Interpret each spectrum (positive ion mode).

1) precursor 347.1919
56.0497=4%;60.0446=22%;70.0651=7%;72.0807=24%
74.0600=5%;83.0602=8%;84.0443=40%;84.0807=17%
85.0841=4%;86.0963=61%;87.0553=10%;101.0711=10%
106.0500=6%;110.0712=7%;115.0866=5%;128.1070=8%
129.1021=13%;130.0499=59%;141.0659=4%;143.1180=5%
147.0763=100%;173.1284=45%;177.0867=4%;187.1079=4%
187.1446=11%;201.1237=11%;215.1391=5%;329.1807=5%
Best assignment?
Likely formula C14H26N4O6 ([M+H]+, ion C14H27N4O6+). Likely class: Polypeptides. Confidence 0.99. It comes off at 1.1 min.
Peak formulas, by exact mass: 329.1807: C14H25N4O5+; 215.1391: C10H19N2O3+; 201.1237: C9H17N2O3+; 187.1446: C9H19N2O2+; 187.1079: C8H15N2O3+; 177.0867: C6H13N2O4+; 173.1284: C8H17N2O2+; 147.0763: C5H11N2O3+; 143.1180: C7H15N2O+; 130.0499: C5H8NO3+; 129.1021: C6H13N2O+; 128.1070: C7H14NO+; 115.0866: C5H11N2O+; 110.0712: C5H8N3+; 106.0500: C3H8NO3+; 101.0711: C4H9N2O+; 87.0553: C3H7N2O+; 86.0963: C5H12N+; 84.0807: C5H10N+; 84.0443: C4H6NO+; 83.0602: C4H7N2+; 74.0600: C3H8NO+; 72.0807: C4H10N+; 70.0651: C4H8N+; 60.0446: C2H6NO+; 56.0497: C3H6N+
Structure candidates for C14H26N4O6 [M+H]+, most likely first: Leu-Ser-Gln, CC(C)CC(N)C(=O)NC(CO)C(=O)NC(CCC(N)=O)C(=O)O: 0.08; Ser-Leu-Gln, CC(C)CC(NC(=O)C(N)CO)C(=O)NC(CCC(N)=O)C(=O)O: 0.06; something else: 0.86

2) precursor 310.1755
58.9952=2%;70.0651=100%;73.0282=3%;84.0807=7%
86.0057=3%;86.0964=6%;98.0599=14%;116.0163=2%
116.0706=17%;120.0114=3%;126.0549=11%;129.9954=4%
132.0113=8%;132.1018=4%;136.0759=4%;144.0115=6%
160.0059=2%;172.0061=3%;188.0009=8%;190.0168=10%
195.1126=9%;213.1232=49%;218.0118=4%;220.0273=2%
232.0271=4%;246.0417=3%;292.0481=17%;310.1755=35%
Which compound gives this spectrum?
[M+H]+ of C15H23N3O4; probably Pro-Pro-Pro, O=C(O)C1CCCN1C(=O)C1CCCN1C(=O)C1CCCN1 or a near isomer. Likely class: Polypeptides. Confidence 0.75. It comes off at 1.1 min.
Peak formulas, by exact mass: 310.1755: precursor; 213.1232: C10H17N2O3+; 195.1126: C10H15N2O2+; 136.0759: C8H10NO+; 132.1018: C6H14NO2+; 126.0549: C6H8NO2+; 116.0706: C5H10NO2+; 98.0599: C5H8NO+; 86.0964: C5H12N+; 84.0807: C5H10N+; 70.0651: C4H8N+
Structure candidates for C15H23N3O4 [M+H]+, most likely first: Pro-Pro-Pro, O=C(O)C1CCCN1C(=O)C1CCCN1C(=O)C1CCCN1: 0.75; something else: 0.25

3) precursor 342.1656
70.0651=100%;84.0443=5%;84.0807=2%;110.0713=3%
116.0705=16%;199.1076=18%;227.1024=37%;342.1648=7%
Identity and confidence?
[M+H]+ of C15H23N3O6; probably Pro-Glu-Pro, O=C(O)CCC(NC(=O)C1CCCN1)C(=O)N1CCCC1C(=O)O or a near isomer. Likely class: Polypeptides. Confidence 0.73. It comes off at 1.2 min.
Peak formulas, by exact mass: 342.1648: precursor; 227.1024: C10H15N2O4+; 199.1076: C9H15N2O3+; 116.0705: C5H10NO2+; 84.0443: C4H6NO+; 70.0651: C4H8N+
Structure candidates for C15H23N3O6 [M+H]+, most likely first: Pro-Glu-Pro, O=C(O)CCC(NC(=O)C1CCCN1)C(=O)N1CCCC1C(=O)O: 0.73; something else: 0.27

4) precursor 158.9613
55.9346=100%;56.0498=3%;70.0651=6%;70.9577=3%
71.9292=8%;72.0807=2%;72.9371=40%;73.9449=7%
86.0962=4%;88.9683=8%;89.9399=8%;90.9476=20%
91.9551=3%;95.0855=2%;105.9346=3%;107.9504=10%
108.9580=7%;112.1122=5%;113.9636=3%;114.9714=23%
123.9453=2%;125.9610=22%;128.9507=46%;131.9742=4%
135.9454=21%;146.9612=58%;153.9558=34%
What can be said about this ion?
Reads as inorganic or metal-containing ion. Confidence 0.80. It comes off at 1.2 min.

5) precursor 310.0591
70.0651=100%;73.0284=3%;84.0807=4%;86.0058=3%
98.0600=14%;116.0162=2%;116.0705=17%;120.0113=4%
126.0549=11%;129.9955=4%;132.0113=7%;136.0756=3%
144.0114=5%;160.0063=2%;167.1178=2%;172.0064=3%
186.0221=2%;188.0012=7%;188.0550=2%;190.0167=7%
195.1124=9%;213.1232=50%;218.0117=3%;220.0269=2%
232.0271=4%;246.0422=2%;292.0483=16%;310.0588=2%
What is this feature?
Likely formula C10H15NO8S ([M+H]+, ion C10H16NO8S+). A better scan would help confirm this. Confidence 0.86. It comes off at 1.2 min.
Peak formulas, by exact mass: 310.0588: precursor; 292.0483: C10H14NO7S+; 232.0271: C8H10NO5S+; 190.0167: C6H8NO4S+; 188.0012: C6H6NO4S+; 144.0114: C5H6NO2S+; 132.0113: C4H6NO2S+; 126.0549: C6H8NO2+; 116.0705: C5H10NO2+; 98.0600: C5H8NO+; 84.0807: C5H10N+; 70.0651: C4H8N+

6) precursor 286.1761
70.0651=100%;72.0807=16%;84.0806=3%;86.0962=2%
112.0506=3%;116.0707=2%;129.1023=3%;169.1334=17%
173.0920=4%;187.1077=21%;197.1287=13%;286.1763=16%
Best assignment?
[M+H]+ of C13H23N3O4; a weak lead is Val-Pro-Ala, CC(NC(=O)C1CCCN1C(=O)C(N)C(C)C)C(=O)O or something close to it. Confidence 0.50. It comes off at 1.2 min.
Peak formulas, by exact mass: 286.1763: precursor; 197.1287: C10H17N2O2+; 187.1077: C8H15N2O3+; 173.0920: C7H13N2O3+; 169.1334: C9H17N2O+; 72.0807: C4H10N+; 70.0651: C4H8N+

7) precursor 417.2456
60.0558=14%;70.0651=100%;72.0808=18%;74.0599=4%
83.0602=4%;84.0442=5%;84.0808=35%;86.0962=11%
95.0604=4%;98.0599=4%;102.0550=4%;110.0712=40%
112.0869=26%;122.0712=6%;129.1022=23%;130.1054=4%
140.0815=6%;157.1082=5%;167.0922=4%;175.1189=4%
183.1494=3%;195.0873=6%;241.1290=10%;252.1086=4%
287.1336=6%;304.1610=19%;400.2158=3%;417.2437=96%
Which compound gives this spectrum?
[M+H]+ of C17H32N6O6; a weak lead is Arg-Glu-Ile, CCC(C)C(NC(=O)C(CCC(=O)O)NC(=O)C(N)CCCN=C(N)N)C(=O)O or something close to it. Likely class: Polypeptides. Confidence 0.52. It comes off at 1.2 min.
Peak formulas, by exact mass: 417.2437: precursor; 304.1610: C11H22N5O5+; 241.1290: C10H17N4O3+; 195.0873: C8H11N4O2+; 175.1189: C6H15N4O2+; 157.1082: C6H13N4O+; 140.0815: C6H10N3O+; 129.1022: C6H13N2O+; 122.0712: C6H8N3+; 112.0869: C5H10N3+; 110.0712: C5H8N3+; 98.0599: C5H8NO+; 86.0962: C5H12N+; 84.0808: C5H10N+; 84.0442: C4H6NO+; 83.0602: C4H7N2+; 72.0808: C4H10N+; 70.0651: C4H8N+
Structure candidates for C17H32N6O6 [M+H]+, most likely first: Arg-Glu-Ile, CCC(C)C(NC(=O)C(CCC(=O)O)NC(=O)C(N)CCCN=C(N)N)C(=O)O: 0.17; Arg-Glu-Leu, CC(C)CC(NC(=O)C(CCC(=O)O)NC(=O)C(N)CCCN=C(N)N)C(=O)O: 0.11; something else: 0.72

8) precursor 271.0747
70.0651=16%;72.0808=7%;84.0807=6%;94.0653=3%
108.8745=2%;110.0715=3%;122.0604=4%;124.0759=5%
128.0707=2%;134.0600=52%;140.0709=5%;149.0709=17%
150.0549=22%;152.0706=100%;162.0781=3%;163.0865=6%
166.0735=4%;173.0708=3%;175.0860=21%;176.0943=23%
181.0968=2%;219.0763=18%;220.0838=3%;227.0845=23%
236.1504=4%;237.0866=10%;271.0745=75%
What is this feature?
[M+H]+ of C11H14N2O4S; best candidate, uncertain: Cc1ncc(CO)c(C2NC(C(=O)O)CS2)c1O. Likely class: Carboxylic acids and derivatives. Confidence 0.56. It comes off at 1.2 min.
Peak formulas, by exact mass: 271.0745: precursor; 237.0866: C11H13N2O4+; 227.0845: C10H15N2O2S+; 219.0763: C11H11N2O3+; 176.0943: C10H12N2O+•; 175.0860: C10H11N2O+; 163.0865: C9H11N2O+; 152.0706: C8H10NO2+; 150.0549: C8H8NO2+; 149.0709: C8H9N2O+; 140.0709: C7H10NO2+; 134.0600: C8H8NO+; 124.0759: C7H10NO+; 122.0604: C7H8NO+; 84.0807: C5H10N+; 72.0808: C4H10N+; 70.0651: C4H8N+
Structure candidates for C11H14N2O4S [M+H]+, most likely first: Cc1ncc(CO)c(C2NC(C(=O)O)CS2)c1O: 0.56; Cc1ncc(CO)c(C=NC(CS)C(=O)O)c1O (in silico): 0.07; something else: 0.37

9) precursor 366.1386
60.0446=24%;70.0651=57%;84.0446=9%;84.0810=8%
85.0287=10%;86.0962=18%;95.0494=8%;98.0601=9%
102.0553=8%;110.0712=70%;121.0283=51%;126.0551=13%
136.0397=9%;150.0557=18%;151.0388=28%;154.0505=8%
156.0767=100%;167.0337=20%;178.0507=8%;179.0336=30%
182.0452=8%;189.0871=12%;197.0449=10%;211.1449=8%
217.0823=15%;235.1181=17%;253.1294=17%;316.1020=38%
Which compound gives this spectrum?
Ion formula C14H24NO10+; adduct and structure open. Likely class: Organooxygen compounds. A better scan would help confirm this. Confidence 0.95. It comes off at 1.2 min.
Peak formulas, by exact mass: 316.1020: C13H18NO8+; 235.1181: C10H19O6+; 197.0449: C9H9O5+; 182.0452: C8H8NO4+; 179.0336: C9H7O4+; 178.0507: C9H8NO3+; 167.0337: C8H7O4+; 154.0505: C7H8NO3+; 151.0388: C8H7O3+; 150.0557: C8H8NO2+; 136.0397: C7H6NO2+; 126.0551: C6H8NO2+; 121.0283: C7H5O2+; 102.0553: C4H8NO2+; 98.0601: C5H8NO+; 95.0494: C6H7O+; 86.0962: C5H12N+; 85.0287: C4H5O2+; 84.0810: C5H10N+; 84.0446: C4H6NO+; 70.0651: C4H8N+; 60.0446: C2H6NO+

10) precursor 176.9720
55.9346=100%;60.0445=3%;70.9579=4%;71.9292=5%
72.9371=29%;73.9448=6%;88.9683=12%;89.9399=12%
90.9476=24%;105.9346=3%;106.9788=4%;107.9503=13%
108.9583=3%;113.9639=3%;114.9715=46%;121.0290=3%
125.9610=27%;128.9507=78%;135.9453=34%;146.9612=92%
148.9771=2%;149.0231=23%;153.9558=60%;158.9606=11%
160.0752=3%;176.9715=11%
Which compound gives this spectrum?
Reads as inorganic or metal-containing ion. Confidence 0.80. It comes off at 1.3 min.

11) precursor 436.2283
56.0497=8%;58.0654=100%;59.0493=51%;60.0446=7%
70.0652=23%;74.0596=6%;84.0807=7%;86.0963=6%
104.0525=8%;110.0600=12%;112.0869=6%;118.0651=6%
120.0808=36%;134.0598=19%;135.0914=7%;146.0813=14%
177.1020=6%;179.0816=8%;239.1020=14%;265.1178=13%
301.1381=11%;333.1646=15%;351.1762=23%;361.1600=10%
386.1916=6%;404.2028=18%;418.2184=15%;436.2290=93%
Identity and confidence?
Precursor loses H2O to 418.2184, CH4O to 404.2028. By mass alone: 146.0813 C6H12NO3+, 135.0914 C8H11N2+, 120.0808 C8H10N+, 118.0651 C8H8N+, 112.0869 C5H10N3+, 110.0600 C6H8NO+, 86.0963 C5H12N+, 84.0807 C5H10N+, 74.0596 C3H8NO+, 70.0652 C4H8N+, 60.0446 C2H6NO+, 59.0493 C3H7O+, 58.0654 C3H8N+, 56.0497 C3H6N+. Commonly read as 120.0808 (phenylalanine immonium), 70.0652 (proline immonium), though other structures fit. Formula candidates: C18H34N3O9+ 0.47. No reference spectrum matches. It comes off at 1.4 min.

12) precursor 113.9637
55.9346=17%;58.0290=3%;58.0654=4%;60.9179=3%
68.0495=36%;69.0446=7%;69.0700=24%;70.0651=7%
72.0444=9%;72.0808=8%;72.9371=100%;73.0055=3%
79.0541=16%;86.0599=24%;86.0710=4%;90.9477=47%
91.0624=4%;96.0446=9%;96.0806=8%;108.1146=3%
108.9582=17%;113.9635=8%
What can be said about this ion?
Probably not a sample metabolite as such: iron adduct ion, FeC2H4NO+. Confidence 0.97. It comes off at 1.5 min.

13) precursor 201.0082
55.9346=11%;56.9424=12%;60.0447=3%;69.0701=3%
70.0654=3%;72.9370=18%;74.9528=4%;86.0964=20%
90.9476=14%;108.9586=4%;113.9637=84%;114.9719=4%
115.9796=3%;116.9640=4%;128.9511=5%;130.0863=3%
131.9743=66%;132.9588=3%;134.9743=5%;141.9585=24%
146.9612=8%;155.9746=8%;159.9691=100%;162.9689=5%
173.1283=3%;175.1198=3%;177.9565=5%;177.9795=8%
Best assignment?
Reads as inorganic or metal-containing ion. Confidence 0.80. It comes off at 1.5 min.

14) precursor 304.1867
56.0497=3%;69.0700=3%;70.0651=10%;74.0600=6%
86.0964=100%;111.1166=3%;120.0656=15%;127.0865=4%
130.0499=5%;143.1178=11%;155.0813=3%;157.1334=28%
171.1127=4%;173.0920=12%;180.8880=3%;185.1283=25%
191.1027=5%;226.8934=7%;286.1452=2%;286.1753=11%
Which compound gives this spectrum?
Likely formula C13H25N3O5 ([M+H]+, ion C13H26N3O5+). Likely class: Polypeptides. Confidence 0.96. It comes off at 1.6 min.
Peak formulas, by exact mass: 286.1753: C13H24N3O4+; 191.1027: C7H15N2O4+; 185.1283: C9H17N2O2+; 173.0920: C7H13N2O3+; 171.1127: C8H15N2O2+; 157.1334: C8H17N2O+; 143.1178: C7H15N2O+; 130.0499: C5H8NO3+; 127.0865: C6H11N2O+; 120.0656: C4H10NO3+; 86.0964: C5H12N+; 74.0600: C3H8NO+; 70.0651: C4H8N+
Structure candidates for C13H25N3O5 [M+H]+, most likely first: Ile-Ala-Thr, CCC(C)C(N)C(=O)NC(C)C(=O)NC(C(=O)O)C(C)O: 0.23; Ile-Thr-Ala, CCC(C)C(N)C(=O)NC(C(=O)NC(C)C(=O)O)C(C)O: 0.04; something else: 0.73

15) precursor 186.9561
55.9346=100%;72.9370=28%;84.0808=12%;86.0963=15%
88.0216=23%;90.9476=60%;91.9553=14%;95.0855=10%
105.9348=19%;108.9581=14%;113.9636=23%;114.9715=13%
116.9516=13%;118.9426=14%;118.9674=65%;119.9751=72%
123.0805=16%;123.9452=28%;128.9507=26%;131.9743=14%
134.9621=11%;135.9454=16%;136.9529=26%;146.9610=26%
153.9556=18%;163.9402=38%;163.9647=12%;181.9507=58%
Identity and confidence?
Reads as inorganic or metal-containing ion. Confidence 0.80. It comes off at 1.6 min.

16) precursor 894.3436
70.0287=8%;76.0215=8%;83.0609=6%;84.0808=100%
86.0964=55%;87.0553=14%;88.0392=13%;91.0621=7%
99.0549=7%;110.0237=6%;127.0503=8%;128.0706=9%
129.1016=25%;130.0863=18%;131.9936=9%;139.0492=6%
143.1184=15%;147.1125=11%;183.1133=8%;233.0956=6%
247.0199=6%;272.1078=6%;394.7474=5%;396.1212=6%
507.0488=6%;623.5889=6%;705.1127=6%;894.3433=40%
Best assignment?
By mass alone: 147.1125 C6H15N2O2+, 143.1184 C7H15N2O+, 130.0863 C6H12NO2+, 128.0706 C6H10NO2+, 127.0503 C5H7N2O2+, 110.0237 C5H4NO2+, 99.0549 C4H7N2O+, 88.0392 C3H6NO2+, 87.0553 C3H7N2O+, 86.0964 C5H12N+, 84.0808 C5H10N+, 70.0287 C3H4NO+. Commonly read as 86.0964 (leucine or isoleucine immonium), 84.0808 (lysine or pipecolate immonium), though other structures fit. No confident formula. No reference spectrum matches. It comes off at 1.7 min.

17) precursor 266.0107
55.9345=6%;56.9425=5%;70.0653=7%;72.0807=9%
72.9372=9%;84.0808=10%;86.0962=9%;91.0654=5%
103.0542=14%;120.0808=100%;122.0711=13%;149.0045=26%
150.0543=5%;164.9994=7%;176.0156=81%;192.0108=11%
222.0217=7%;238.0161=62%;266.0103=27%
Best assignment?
Probably not a sample metabolite as such: iron adduct ion, FeC10H12NO4+. Confidence 0.74. It comes off at 1.7 min.

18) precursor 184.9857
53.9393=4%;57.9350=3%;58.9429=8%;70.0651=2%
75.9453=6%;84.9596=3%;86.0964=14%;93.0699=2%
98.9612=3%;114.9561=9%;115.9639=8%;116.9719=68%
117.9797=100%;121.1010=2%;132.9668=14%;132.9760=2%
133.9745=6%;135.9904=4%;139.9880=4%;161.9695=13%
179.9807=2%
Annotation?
Reads as inorganic or metal-containing ion. Confidence 0.80. It comes off at 1.7 min.

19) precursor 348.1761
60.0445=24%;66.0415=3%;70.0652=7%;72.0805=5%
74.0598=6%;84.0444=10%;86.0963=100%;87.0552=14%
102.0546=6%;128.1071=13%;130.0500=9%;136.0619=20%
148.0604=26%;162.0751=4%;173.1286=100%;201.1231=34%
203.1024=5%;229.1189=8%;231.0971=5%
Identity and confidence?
Likely formula C14H25N3O7 ([M+H]+, ion C14H26N3O7+). Likely class: Polypeptides. Confidence 0.98. It comes off at 1.8 min.
Peak formulas, by exact mass: 231.0971: C9H15N2O5+; 229.1189: C10H17N2O4+; 203.1024: C8H15N2O4+; 201.1231: C9H17N2O3+; 173.1286: C8H17N2O2+; 162.0751: C6H12NO4+; 148.0604: C5H10NO4+; 130.0500: C5H8NO3+; 128.1071: C7H14NO+; 102.0546: C4H8NO2+; 87.0552: C3H7N2O+; 86.0963: C5H12N+; 84.0444: C4H6NO+; 74.0598: C3H8NO+; 72.0805: C4H10N+; 70.0652: C4H8N+; 60.0445: C2H6NO+
Structure candidates for C14H25N3O7 [M+H]+, most likely first: Leu-Ser-Glu, CC(C)CC(N)C(=O)NC(CO)C(=O)NC(CCC(=O)O)C(=O)O: 0.17; something else: 0.83

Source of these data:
Species: Mus musculus
MS platform: Q Exactive
Sample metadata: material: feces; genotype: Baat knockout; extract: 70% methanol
Title: BAAT knockout mouse metabolome
Tags: Mouse, bile acid, BAAT
Repository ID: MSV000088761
